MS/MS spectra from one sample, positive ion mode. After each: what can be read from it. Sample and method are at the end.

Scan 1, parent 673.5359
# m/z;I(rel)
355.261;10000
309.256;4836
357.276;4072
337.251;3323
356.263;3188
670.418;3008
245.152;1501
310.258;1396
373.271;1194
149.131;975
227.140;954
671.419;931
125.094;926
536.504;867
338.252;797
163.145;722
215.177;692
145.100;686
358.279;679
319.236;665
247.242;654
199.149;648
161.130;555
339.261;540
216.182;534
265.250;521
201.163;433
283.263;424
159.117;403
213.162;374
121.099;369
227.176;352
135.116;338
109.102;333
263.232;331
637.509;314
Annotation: [M+H]+ of C42H72O6; probably CCCCCCCCC=CCCCCCCCC(=O)OC1CCC2(C)C(C1)CC(O)C1C2CC(O)C2(C)C(C(C)CCC(=O)O)CCC12 or a near isomer. A better scan would help confirm this. (p = 0.70). tR 9.3 min.
Peak assignments: 145.100: C11H13+; 159.117: C12H15+; 201.163: C15H21+; 245.152: C16H21O2+; 247.242: C18H31+; 265.250: C18H33O+; 283.263: C18H35O2+; 309.256: C23H33+; 337.251: C24H33O+; 355.261: C24H35O2+; 357.276: C24H37O2+; 373.271: C24H37O3+

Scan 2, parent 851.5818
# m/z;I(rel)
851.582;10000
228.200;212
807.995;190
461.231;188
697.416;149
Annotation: Ion formula probably C46H84NaO12+. Another ion of the same compound would help confirm this. tR 9.4 min.

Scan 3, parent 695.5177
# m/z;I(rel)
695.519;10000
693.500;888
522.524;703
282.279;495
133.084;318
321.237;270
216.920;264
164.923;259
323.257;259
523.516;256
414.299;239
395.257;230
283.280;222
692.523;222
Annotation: Ion formula probably C42H72NaO6+. A better scan would help confirm this. tR 9.4 min.

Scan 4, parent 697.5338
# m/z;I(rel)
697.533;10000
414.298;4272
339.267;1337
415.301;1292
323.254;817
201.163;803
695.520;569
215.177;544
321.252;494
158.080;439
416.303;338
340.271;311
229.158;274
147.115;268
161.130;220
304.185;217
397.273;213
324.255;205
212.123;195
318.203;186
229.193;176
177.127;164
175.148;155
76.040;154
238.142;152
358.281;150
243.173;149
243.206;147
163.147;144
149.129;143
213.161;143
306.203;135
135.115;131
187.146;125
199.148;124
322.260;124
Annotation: Ion formula probably C42H74NaO6+. A better scan would help confirm this. (p = 0.54). tR 9.6 min.
Peak assignments: 201.163: C15H21+; 229.158: C16H21O+; 229.193: C17H25+; 323.254: C18H36NaO3+; 339.267: C24H35O+; 697.533: C42H74NaO6+ precursor

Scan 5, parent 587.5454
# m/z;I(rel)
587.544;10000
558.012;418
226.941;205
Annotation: Ion formula probably C36H72N2NaO2+. Another ion of the same compound would help confirm this. tR 9.4 min.

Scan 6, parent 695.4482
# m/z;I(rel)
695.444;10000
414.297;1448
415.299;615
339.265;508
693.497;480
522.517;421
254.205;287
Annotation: Ion formula probably C40H64NaO8+. (p = 0.71). tR 9.3 min.

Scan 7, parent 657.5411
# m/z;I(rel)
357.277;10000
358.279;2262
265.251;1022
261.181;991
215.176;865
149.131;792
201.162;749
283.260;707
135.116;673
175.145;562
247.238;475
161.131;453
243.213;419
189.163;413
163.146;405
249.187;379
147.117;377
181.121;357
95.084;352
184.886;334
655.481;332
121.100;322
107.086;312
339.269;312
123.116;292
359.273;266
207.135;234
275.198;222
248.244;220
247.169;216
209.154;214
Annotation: Ion C42H73O5+, likely [M+H]+ of C42H72O5; structure open. Likely class: Steroids and steroid derivatives. (p = 0.81). tR 9.4 min.
Peak assignments: 135.116: C10H15+; 149.131: C11H17+; 161.131: C12H17+; 189.163: C14H21+; 201.162: C15H21+; 265.251: C18H33O+; 357.277: C24H37O2+
Chance of each structure for C42H72O5 [M+H]+: 0.30 CCCCCCCCC=CCCCCCCCC(=O)OC1CCC2(C)C(CCC3C2CC(O)C2(C)C(C(C)CCC(=O)O)CCC32)C1; 0.07 CCCCCCCCC=CCCCCCCCC(=O)OC1CCC2(C)C(C1)CC(O)C1C2CCC2(C)C(C(C)CCC(=O)O)CCC12 (in silico); 0.63 other

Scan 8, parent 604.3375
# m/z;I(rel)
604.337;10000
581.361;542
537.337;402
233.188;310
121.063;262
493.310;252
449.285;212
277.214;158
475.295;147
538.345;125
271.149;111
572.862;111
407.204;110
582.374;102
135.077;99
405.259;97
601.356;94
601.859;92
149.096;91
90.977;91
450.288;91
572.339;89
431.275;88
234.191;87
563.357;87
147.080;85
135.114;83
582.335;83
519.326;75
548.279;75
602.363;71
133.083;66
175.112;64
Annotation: Mass differences fit C5H7NO3 to 475.295. Small ions: 149.096 C10H13O+. tR 9.0 min.

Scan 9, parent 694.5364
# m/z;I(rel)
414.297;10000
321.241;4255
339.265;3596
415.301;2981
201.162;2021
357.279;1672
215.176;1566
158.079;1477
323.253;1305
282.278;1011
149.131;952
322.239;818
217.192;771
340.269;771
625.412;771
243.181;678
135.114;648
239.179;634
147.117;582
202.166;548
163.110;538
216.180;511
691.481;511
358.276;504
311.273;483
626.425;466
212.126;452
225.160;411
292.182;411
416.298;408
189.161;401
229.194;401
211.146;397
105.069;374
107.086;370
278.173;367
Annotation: Tentatively CCCCCC=CCC=CCCCCCCCC(=O)OC1CCC2(C)C(CCC3C2CC(O)C2(C)C(C(C)CCC(=O)NCC(=O)O)CCC32)C1 or a related isomer (C44H73NO6, [M+H-H2O]+). A better scan would help confirm this. (p = 0.53). tR 9.7 min.
Peak assignments: 147.117: C11H15+; 149.131: C11H17+; 201.162: C15H21+; 229.194: C17H25+; 239.179: C18H23+; 282.278: C18H36NO+; 311.273: C23H35+; 321.241: C20H33O3+; 339.265: C24H35O+; 357.279: C24H37O2+; 414.297: C26H40NO3+
Chance of each structure for C44H73NO6 [M+H-H2O]+: 0.53 CCCCCC=CCC=CCCCCCCCC(=O)OC1CCC2(C)C(CCC3C2CC(O)C2(C)C(C(C)CCC(=O)NCC(=O)O)CCC32)C1; 0.47 other

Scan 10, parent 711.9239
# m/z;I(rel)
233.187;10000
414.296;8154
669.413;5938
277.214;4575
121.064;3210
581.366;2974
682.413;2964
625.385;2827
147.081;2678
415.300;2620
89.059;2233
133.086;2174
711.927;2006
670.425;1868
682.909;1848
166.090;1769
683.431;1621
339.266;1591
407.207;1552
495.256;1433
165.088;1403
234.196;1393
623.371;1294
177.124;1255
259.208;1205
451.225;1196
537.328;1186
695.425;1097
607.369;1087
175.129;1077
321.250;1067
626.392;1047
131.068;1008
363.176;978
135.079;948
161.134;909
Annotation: Small ions: 133.086 C6H13O3+, 89.059 C4H9O2+. tR 8.9 min.

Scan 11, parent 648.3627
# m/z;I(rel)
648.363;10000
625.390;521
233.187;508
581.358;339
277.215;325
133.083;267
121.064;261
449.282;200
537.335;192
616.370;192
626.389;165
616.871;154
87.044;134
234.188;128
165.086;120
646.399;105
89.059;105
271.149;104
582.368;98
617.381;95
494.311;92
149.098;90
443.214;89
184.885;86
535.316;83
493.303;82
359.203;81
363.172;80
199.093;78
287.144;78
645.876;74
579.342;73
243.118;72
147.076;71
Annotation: Small ions: 147.076 C5H11N2O3+, 89.059 C4H9O2+, 87.044 C4H7O2+. tR 9.0 min.

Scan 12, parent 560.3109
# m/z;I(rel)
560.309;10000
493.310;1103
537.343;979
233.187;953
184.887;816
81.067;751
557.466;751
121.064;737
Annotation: Ion formula probably C33H42N3O5+. tR 9.1 min.

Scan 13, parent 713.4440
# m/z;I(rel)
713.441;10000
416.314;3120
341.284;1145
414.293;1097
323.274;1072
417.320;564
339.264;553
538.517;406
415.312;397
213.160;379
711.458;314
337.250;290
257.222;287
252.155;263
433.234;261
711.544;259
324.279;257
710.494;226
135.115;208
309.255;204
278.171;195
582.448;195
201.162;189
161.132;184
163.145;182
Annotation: Ion formula probably C36H66NaO12+. Another ion of the same compound would help confirm this. (p = 0.66). tR 9.7 min.
Peak assignments: 161.132: C12H17+; 323.274: C24H35+; 339.264: C22H36NaO+; 341.284: C24H37O+; 713.441: C36H66NaO12+ precursor

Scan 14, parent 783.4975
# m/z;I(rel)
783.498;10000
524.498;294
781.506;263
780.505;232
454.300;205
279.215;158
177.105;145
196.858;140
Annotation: Ion formula probably C44H72NaO10+. A better scan would help confirm this. tR 9.2 min.

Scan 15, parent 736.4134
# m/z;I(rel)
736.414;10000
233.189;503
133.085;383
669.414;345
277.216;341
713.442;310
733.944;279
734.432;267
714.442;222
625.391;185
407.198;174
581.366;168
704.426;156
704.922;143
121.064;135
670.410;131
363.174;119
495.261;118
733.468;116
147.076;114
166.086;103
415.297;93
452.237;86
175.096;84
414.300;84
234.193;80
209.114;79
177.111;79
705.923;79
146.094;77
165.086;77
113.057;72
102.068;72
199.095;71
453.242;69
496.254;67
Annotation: Small ions: 166.086 C9H12NO2+, 147.076 C5H11N2O3+. tR 8.9 min.

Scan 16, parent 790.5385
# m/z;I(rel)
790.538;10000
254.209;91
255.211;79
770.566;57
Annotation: Ion formula probably C45H77NO8P+. A better scan would help confirm this. tR 9.1 min.

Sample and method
Organism or sample type: Homo sapiens
Instrument: maXis
Preparation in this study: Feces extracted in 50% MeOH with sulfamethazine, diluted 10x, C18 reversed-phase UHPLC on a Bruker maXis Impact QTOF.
Sample: treatment: with buffer; method: C18 RP-UHPLC, Bruker maXis Impact; material: feces; clinical group: HIV infection with opioid and methamphetamine addiction; extract: 50% methanol
Title: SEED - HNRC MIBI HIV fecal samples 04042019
